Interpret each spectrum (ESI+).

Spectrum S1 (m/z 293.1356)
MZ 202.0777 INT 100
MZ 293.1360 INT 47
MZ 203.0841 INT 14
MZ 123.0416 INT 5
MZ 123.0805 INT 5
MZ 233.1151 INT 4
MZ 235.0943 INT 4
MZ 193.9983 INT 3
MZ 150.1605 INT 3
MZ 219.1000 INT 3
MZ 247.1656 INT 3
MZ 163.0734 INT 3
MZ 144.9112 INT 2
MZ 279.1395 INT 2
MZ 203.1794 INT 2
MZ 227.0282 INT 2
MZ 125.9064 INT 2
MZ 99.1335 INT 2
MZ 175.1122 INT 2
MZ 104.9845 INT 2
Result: Best ion formula, uncertain: C14H22NaO5+. Another ion of the same compound would help confirm this. Some main peaks are unassigned, so the spectrum may be mixed. Observed at 480 s.

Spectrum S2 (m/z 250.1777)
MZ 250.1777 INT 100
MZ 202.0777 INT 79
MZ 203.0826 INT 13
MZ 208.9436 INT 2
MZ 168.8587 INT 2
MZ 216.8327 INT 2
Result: The ion is C13H25NNaO2+. Another ion of the same compound would help confirm this. Observed at 480 s.

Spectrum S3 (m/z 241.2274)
MZ 241.2273 INT 100 = C14H29N2O+ (precursor)
MZ 73.0396 INT 68 = C2H5N2O+
MZ 202.0777 INT 64
MZ 203.0834 INT 8
MZ 61.0396 INT 7
MZ 83.0856 INT 7 = C6H11+
MZ 69.0698 INT 6 = C5H9+
MZ 97.1011 INT 6 = C7H13+
MZ 123.0803 INT 6
MZ 183.1018 INT 4
MZ 205.1222 INT 3
MZ 223.1327 INT 3
MZ 198.2216 INT 3 = C13H28N+ (loss of HNCO)
MZ 111.1168 INT 3
MZ 113.0596 INT 3
MZ 111.0804 INT 3
MZ 137.0963 INT 2
MZ 195.1011 INT 2
MZ 181.0857 INT 2
MZ 177.1275 INT 2
MZ 75.0552 INT 2
MZ 109.1011 INT 2
MZ 107.0858 INT 2
MZ 97.0645 INT 2
MZ 223.1693 INT 2
MZ 139.0752 INT 1
MZ 181.1777 INT 1
MZ 212.9309 INT 1
Result: Best ion formula, uncertain: C14H29N2O+. Observed at 481 s.

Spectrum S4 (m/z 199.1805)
MZ 74.0964 INT 100 = C4H12N+
MZ 199.1804 INT 86 = C11H23N2O+ (precursor)
MZ 100.0757 INT 32 = C5H10NO+ (loss of C6H13N)
MZ 158.0029 INT 17
MZ 125.0024 INT 15
MZ 176.0133 INT 14
MZ 106.9920 INT 9
MZ 139.0753 INT 7
MZ 123.0806 INT 6
MZ 121.1009 INT 5 = C9H13+ (loss of C2H10N2O)
MZ 83.0855 INT 5 = C6H11+
MZ 181.1223 INT 5
MZ 107.0854 INT 4 = C8H11+ (loss of C3H12N2O)
MZ 93.0697 INT 4
MZ 69.0698 INT 4
MZ 97.0648 INT 3
MZ 163.0750 INT 3
MZ 181.0859 INT 3
MZ 117.1022 INT 3
MZ 153.0907 INT 3
MZ 72.0442 INT 3
MZ 101.0596 INT 3
MZ 111.0804 INT 3
MZ 130.0080 INT 3
MZ 148.0182 INT 3
MZ 157.1017 INT 2
MZ 167.0708 INT 2
MZ 96.1211 INT 2
Result: Tentatively 3-cyclohexyl-1,1-diethylurea, CCN(CC)C(=O)NC1CCCCC1 or a related isomer (C11H22N2O, [M+H]+). Likely class: Organic carbonic acids and derivatives. Observed at 482 s.
Chance of each structure for C11H22N2O [M+H]+: 3-cyclohexyl-1,1-diethylurea, CCN(CC)C(=O)NC1CCCCC1: 0.47; none of these: 0.53

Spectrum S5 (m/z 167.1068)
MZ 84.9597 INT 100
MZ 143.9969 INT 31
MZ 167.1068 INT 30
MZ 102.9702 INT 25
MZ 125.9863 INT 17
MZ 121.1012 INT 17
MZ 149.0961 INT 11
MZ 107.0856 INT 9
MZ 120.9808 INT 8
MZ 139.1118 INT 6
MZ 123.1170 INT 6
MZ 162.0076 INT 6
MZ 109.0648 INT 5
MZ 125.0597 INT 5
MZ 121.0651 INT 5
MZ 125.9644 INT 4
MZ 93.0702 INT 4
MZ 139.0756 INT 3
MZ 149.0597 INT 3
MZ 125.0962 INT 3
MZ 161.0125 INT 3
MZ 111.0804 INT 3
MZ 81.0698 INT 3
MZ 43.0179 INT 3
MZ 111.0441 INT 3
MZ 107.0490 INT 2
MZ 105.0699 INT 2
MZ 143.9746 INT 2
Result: Best ion formula, uncertain: C10H15O2+. Some main peaks are unassigned, so the spectrum may be mixed. Observed at 484 s.

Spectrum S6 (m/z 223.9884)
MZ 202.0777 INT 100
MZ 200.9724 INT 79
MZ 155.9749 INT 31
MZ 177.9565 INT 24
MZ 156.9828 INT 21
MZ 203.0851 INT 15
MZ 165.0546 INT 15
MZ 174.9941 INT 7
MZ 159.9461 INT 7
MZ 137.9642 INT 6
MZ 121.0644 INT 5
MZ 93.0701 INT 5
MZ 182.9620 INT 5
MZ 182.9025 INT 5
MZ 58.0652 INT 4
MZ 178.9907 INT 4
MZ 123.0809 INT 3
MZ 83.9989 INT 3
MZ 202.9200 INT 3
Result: Reads as metal adduct ion. Observed at 487 s.

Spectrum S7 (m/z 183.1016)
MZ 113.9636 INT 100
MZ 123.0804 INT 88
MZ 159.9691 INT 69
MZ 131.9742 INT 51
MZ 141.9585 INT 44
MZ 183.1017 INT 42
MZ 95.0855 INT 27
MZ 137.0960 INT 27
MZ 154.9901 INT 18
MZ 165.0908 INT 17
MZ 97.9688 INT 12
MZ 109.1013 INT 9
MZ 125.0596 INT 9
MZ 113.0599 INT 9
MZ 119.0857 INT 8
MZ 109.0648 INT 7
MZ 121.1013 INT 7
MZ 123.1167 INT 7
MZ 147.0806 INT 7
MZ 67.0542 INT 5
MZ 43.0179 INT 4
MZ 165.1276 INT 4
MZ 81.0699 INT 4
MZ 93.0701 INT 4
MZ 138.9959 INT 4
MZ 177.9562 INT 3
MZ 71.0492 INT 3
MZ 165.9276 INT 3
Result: Ion C10H15O3+, likely [M+H]+ of C10H14O3; structure open. Some main peaks are unassigned, so the spectrum may be mixed. Observed at 488 s.

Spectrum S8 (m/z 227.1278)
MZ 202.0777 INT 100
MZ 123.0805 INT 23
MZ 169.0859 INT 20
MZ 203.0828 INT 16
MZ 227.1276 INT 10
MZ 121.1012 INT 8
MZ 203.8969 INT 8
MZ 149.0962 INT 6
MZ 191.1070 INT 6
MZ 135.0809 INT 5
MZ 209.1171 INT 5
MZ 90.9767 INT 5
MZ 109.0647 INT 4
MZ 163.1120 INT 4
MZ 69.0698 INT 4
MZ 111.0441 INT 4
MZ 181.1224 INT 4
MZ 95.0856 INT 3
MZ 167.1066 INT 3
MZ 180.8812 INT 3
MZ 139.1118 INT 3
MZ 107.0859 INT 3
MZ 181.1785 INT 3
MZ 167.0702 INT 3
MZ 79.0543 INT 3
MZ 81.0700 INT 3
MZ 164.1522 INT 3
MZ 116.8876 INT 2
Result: Ion C12H19O4+, likely [M+H]+ of C12H18O4; structure open. Some main peaks are unassigned, so the spectrum may be mixed. Observed at 490 s.

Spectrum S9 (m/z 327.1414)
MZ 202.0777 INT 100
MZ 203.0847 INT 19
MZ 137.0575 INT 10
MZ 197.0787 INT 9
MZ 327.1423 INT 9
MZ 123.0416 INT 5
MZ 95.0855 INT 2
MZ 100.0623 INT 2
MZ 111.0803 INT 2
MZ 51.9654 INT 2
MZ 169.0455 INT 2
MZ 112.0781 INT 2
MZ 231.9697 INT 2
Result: Best ion formula, uncertain: C14H24NaO7+. This spectrum alone may not be enough to confirm it. Some main peaks are unassigned, so the spectrum may be mixed. Observed at 490 s.

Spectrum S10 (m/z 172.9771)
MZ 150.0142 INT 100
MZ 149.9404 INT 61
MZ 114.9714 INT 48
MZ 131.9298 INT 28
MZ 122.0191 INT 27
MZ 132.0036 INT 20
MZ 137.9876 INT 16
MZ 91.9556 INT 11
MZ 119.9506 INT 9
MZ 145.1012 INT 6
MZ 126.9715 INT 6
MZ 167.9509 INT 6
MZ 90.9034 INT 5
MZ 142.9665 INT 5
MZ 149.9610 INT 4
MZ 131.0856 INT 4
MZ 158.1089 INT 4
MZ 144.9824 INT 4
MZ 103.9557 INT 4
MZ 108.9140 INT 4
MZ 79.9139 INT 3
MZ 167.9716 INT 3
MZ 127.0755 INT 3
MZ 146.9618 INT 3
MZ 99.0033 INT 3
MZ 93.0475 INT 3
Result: Reads as inorganic or metal-containing ion. Observed at 490 s.

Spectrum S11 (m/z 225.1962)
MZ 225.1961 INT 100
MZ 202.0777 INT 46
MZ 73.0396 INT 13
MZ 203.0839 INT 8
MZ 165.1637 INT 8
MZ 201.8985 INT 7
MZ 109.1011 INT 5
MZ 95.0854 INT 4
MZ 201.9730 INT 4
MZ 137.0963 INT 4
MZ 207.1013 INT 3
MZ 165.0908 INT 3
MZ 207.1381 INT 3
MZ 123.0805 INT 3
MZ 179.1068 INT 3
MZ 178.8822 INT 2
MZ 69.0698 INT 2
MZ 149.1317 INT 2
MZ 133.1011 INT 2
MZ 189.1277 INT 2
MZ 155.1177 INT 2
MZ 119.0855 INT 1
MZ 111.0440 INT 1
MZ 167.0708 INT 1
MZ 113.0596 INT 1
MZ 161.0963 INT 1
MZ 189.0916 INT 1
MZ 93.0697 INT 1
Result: Best ion formula, uncertain: C13H25N2O+. Observed at 491 s.

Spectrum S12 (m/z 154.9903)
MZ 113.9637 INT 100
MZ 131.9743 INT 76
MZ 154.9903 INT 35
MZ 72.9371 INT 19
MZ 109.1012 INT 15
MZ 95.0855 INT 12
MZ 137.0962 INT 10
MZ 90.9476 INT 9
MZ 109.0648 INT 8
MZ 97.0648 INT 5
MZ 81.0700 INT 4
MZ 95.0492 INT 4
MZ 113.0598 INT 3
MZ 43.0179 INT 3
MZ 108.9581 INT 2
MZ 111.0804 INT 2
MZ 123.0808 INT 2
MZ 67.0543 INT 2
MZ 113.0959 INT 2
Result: Likely iron adduct ion: FeC4H7N2O+. Observed at 494 s.

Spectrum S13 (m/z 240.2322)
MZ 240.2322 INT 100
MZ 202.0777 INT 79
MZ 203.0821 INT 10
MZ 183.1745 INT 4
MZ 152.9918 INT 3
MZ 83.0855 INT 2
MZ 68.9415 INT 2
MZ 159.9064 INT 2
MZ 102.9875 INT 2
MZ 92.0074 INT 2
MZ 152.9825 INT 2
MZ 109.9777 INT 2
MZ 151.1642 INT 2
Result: The ion is C15H30NO+. Possibly formed in the source. Observed at 494 s.

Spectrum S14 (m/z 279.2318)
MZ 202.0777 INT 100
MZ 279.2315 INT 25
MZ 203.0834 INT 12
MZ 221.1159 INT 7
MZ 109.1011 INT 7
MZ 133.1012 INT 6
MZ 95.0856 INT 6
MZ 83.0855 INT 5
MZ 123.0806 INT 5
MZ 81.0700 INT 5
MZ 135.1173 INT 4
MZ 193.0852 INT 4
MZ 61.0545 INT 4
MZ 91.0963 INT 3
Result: Best ion formula, uncertain: C18H31O2+. This spectrum alone may not be enough to confirm it. Observed at 495 s.

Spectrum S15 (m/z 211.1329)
MZ 202.0777 INT 100
MZ 151.1118 INT 40 = C10H15O+ (loss of C2H4O2)
MZ 211.1325 INT 26 = C12H19O3+ (precursor)
MZ 193.1221 INT 24 = C12H17O2+ (loss of H2O)
MZ 109.1010 INT 18 = C8H13+
MZ 95.0856 INT 18 = C7H11+
MZ 123.0805 INT 17
MZ 147.1170 INT 17 = C11H15+ (loss of CH2O2 + H2O)
MZ 203.0843 INT 16
MZ 81.0699 INT 15 = C6H9+
MZ 133.1013 INT 14 = C10H13+ (loss of C2H6O3)
MZ 175.1119 INT 12 = C12H15O+ (loss of 2 H2O)
MZ 165.1272 INT 12 = C11H17O+ (loss of CH2O2)
MZ 193.1588 INT 11
MZ 175.1483 INT 11
MZ 69.0699 INT 11 = C5H9+
MZ 111.0803 INT 10 = C7H11O+
MZ 83.0855 INT 9 = C6H11+
MZ 115.0753 INT 8 = C6H11O2+ (loss of C6H8O)
MZ 165.0903 INT 8 = C10H13O2+ (loss of C2H6O)
MZ 151.0752 INT 8 = C9H11O2+ (loss of C3H8O)
MZ 107.0858 INT 8 = C8H11+
MZ 137.0961 INT 8 = C9H13O+ (loss of C3H6O2)
MZ 109.0647 INT 8 = C7H9O+
MZ 119.0855 INT 8 = C9H11+ (loss of C3H8O3)
MZ 153.0913 INT 7 = C9H13O2+ (loss of C3H6O)
MZ 97.0648 INT 7 = C6H9O+
MZ 153.0544 INT 7 = C8H9O3+ (loss of C4H10)
Result: Ion C12H19O3+, likely [M+H]+ of C12H18O3; structure open. Observed at 496 s.

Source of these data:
Acquired on: Orbitrap Exploris 480
Study design: An interlaboratory ring trial of LC-MS/MS on dissolved organic matter (DOM) from seawater mixed with a Synechococcus algal extract at defined proportions. The design compares sample mixes of marine DOM and algal extract, with blanks and QC mixes, to test reproducibility across laboratories.
Run type: blank
Method: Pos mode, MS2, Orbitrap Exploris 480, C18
Dataset: DOM Interlab Ring Trial LCMS - Lab 26
